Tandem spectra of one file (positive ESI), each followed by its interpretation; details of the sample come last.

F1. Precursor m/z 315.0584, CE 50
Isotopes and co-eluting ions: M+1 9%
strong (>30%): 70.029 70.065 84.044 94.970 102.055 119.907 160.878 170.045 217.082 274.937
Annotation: Losses from the precursor: H3PO4 to 217.082. Ion formula probably C8H16N2O9P+. (p = 0.68). Eluted at 14.9 min.
Chance of each structure for C8H15N2O9P [M+H]+: 5% NC(CCC(=O)O)C(=O)NC(COP(=O)(O)O)C(=O)O (in silico) | 3% NC(CCC(=O)O)C(=O)NC(CO)C(=O)OP(=O)(O)O | 3% NC(COP(=O)(O)NC(CCC(=O)O)C(=O)O)C(=O)O | 89% not listed

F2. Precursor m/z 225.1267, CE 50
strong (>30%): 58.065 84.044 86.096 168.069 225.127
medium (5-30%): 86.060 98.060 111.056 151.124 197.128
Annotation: Ion formula C8H21N2O3S+; adduct and structure open. A better scan would help confirm this. (p = 0.98) The spectrum may be mixed. Eluted at 14.9 min.
Chance of each structure for C8H21N2O3S [M]+: 30% 3-aminopropyl-dimethyl-(3-sulfopropyl)azanium, C[N+](C)(CCCN)CCCS(=O)(=O)O | 70% not listed

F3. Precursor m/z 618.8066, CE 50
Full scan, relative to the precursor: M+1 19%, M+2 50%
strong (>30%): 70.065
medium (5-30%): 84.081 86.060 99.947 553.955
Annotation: Fragments with one fitting formula: 86.060 C4H8NO+, 84.081 C5H10N+, 70.065 C4H8N+. Eluted at 15.6 min.

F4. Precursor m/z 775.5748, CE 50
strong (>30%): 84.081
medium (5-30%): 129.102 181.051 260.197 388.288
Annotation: Assigned ions: 260.197 C12H26N3O3+, 129.102 C6H13N2O+, 84.081 C5H10N+. Ion formula probably C36H75N10O8+. (p = 0.68) The spectrum may be mixed. Eluted at 15.8 min.

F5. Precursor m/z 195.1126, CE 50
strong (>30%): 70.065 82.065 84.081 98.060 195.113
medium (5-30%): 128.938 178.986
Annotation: Fragments: 84.081 C5H10N+, 70.065 C4H8N+. Likely formula C10H14N2O2 ([M+H]+, ion C10H15N2O2+). (p = 0.70) The spectrum may be mixed. Eluted at 16.1 min.
Chance of each structure for C10H14N2O2 [M+H]+: 46% O=C1C2CCCN2C(=O)C2CCCN12 | 54% not listed

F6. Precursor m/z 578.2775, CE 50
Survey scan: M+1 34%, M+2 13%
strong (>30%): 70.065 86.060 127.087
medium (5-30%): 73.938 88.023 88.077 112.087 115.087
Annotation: Fragments with one fitting formula: 127.087 C6H11N2O+, 112.087 C5H10N3+, 86.060 C4H8NO+, 70.065 C4H8N+. Candidate ion formulas, none certain: C33H41ClN3O4+ (65% of fragment height). Eluted at 16.1 min.

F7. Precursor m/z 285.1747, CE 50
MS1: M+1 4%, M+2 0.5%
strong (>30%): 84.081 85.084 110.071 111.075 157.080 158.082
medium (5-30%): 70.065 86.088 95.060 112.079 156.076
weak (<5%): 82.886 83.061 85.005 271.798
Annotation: Likely formula C12H21N5O3 ([M+H]+, ion C12H22N5O3+). The selected precursor is its M+1 isotope peak. (p = 0.93). Eluted at 17.0 min.

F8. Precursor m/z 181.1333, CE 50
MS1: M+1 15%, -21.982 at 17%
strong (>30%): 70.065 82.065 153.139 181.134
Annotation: Losses from the precursor: CO to 153.139. Likely formula C10H16N2O ([M+H]+, ion C10H17N2O+). (p = 0.81). Eluted at 17.2 min.
Chance of each structure for C10H16N2O [M+H]+: 15% Smipine, O=CN1CCCCC1C1=NCCC1 | 5% 2-(3,4-dihydro-2H-pyrrol-4-yl)piperidine-1-carbaldehyde, O=CN1CCCCC1C1C=NCC1 | 4% CCC1=CNC(=O)C2CCCN2C1 | 76% not listed

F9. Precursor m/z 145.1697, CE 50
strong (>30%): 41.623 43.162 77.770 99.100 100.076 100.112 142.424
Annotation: Losses from the precursor: C2H7N to 100.112. Likely formula C8H20N2 ([M+H]+, ion C8H21N2+). Some main peaks are unassigned, so the spectrum may be mixed. The spectrum may be mixed. Eluted at 18.2 min.

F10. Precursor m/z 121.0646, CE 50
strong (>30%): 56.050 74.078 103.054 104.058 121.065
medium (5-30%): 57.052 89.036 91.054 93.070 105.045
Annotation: Losses from the precursor: H2O to 103.054. Ion formula C8H9O+; adduct and structure open. The spectrum may be mixed. Eluted at 18.3 min.

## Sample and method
Organism: Escherichia coli
Instrument: Thermo Orbitrap Exploris 240
Material: culture supernatant
Time: 0 h
Treatment: untreated growth control
Strain: clinical isolate
Data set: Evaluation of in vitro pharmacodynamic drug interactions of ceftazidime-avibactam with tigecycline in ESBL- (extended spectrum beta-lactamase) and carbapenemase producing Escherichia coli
